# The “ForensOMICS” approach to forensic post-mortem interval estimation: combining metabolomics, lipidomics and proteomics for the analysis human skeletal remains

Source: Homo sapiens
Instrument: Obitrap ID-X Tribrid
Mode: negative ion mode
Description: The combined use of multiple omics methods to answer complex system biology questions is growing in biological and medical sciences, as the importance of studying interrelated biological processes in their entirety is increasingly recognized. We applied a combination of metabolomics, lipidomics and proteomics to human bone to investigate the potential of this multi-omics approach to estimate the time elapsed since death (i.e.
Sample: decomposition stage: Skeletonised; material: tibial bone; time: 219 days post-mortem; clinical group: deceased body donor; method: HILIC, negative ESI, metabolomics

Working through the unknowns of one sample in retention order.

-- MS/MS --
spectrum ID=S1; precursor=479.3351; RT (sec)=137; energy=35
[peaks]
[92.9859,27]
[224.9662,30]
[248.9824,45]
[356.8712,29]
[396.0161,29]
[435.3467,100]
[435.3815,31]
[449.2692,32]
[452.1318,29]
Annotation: Tentative composition C28H47O6-. A better scan would help confirm this.

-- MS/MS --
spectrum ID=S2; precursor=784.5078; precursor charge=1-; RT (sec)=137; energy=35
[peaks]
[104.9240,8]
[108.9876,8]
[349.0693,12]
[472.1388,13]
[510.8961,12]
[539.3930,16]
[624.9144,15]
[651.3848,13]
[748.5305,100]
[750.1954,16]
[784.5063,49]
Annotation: Tentative composition C39H71ClN7O7-. Class: Carboxylic acids and derivatives. A better scan would help confirm this.
Peak assignments: 651.3848: C34H56ClN4O6-; 748.5305: C39H70N7O7- loss of HCl; 784.5063: precursor

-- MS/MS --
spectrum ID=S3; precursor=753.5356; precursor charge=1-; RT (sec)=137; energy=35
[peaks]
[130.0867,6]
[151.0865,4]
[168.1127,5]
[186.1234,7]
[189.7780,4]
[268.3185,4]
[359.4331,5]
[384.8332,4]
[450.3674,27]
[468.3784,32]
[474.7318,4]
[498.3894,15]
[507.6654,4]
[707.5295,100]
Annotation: Tentative composition C40H73N4O9-.
Peak assignments: 130.0867: C6H12NO2-; 151.0865: C8H11N2O-; 168.1127: C8H14N3O-; 186.1234: C8H16N3O2-; 450.3674: C26H48N3O3-; 707.5295: C39H71N4O7- loss of CH2O2

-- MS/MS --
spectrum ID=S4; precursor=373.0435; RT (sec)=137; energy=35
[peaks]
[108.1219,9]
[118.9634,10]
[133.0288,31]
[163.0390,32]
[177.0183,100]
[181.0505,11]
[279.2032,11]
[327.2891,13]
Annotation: Ranked ion formulas (unconfirmed): C16H13N4O3S2-, score 0.16. The spectrum may be mixed.

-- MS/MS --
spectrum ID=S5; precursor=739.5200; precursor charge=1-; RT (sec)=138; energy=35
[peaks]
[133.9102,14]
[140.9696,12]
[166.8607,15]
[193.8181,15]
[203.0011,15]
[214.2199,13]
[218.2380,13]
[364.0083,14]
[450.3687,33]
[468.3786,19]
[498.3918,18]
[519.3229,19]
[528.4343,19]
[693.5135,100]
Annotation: Ion formula C39H71N4O9-; adduct and structure open. Class: Peptidomimetics. A better scan would help confirm this.
Peak assignments: 450.3687: C26H48N3O3-; 519.3229: C25H47N2O9-; 693.5135: C38H69N4O7- loss of CH2O2

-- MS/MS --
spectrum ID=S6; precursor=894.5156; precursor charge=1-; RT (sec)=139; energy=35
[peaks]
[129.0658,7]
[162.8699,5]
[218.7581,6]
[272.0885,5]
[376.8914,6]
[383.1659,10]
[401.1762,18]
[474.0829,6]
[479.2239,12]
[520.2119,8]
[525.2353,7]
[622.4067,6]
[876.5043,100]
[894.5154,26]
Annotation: Tentative composition C43H72N7O13-.
Peak assignments: 129.0658: C5H9N2O2-; 876.5043: C43H70N7O12- loss of H2O; 894.5154: precursor
Structure candidates for C43H73N7O13 [M-H]-, most likely first: 27% Verucopeptin, CCC(C)CC(C)CC(C)C=C(C)C1OC(O)(C(C)(O)C(=O)NC2C(=O)N3NCCCC3C(=O)N(O)CC(=O)N(C)CC(=O)NCC(=O)N(C)CC(=O)OC2C(C)C)CCC1OC; 73% other

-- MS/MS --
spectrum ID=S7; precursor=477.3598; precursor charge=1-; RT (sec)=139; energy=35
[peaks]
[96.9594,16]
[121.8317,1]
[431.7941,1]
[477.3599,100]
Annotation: Tentative composition C29H49O5-. Another ion of the same compound would help confirm this.

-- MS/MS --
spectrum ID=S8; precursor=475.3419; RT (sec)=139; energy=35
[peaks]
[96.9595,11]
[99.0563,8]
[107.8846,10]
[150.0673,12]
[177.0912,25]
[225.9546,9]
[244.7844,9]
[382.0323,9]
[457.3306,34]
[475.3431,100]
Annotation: Tentative composition C29H47O5-.
Peak assignments: 177.0912: C11H13O2-; 457.3306: C29H45O4- loss of H2O; 475.3431: precursor
Structure candidates for C29H48O5 [M-H]-, most likely first: 16% CC1=C(C)C(=O)C(CCC(C)(O)CCCC(C)CCCC(C)CCCC(C)C(=O)O)=C(C)C1=O; 84% other

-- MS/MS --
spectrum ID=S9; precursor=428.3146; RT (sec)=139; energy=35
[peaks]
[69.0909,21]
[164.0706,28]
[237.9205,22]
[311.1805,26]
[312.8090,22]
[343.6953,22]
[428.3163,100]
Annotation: Ion formula C27H42NO3-; adduct and structure open. A better scan would help confirm this.

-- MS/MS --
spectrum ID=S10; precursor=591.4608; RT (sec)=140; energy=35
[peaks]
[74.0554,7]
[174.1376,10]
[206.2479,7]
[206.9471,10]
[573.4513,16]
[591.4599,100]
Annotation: Tentative composition C36H63O6-.

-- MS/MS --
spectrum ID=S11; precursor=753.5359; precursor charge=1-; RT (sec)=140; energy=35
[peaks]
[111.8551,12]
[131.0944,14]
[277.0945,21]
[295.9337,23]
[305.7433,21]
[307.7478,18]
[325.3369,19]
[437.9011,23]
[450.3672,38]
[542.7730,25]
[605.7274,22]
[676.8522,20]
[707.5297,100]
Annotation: Tentative composition C40H73N4O9-. A better scan would help confirm this.
Peak assignments: 450.3672: C26H48N3O3-; 707.5297: C39H71N4O7- loss of CH2O2

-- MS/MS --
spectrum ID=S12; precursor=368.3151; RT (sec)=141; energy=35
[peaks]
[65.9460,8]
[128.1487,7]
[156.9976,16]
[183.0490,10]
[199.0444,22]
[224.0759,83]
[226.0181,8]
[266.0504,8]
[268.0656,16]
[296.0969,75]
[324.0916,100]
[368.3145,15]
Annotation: Ion formula C22H42NO3-; adduct and structure open. A better scan would help confirm this. Some main peaks are unassigned, so the spectrum may be mixed. The spectrum may be mixed.

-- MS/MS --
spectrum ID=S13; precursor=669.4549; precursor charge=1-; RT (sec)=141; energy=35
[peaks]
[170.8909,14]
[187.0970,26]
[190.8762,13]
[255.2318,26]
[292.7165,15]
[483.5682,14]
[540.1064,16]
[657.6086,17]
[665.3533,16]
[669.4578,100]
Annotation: Ion formula C37H65O10-; adduct and structure open. A better scan would help confirm this.

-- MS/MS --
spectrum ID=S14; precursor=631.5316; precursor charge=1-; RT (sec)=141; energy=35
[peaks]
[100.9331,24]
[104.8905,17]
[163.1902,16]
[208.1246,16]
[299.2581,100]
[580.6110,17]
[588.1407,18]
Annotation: No annotation.

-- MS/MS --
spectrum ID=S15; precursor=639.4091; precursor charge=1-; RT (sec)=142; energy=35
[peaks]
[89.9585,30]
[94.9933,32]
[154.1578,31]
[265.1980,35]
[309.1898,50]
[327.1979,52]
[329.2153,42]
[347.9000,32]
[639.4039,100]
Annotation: Tentative composition C35H59O10-. Another ion of the same compound would help confirm this.
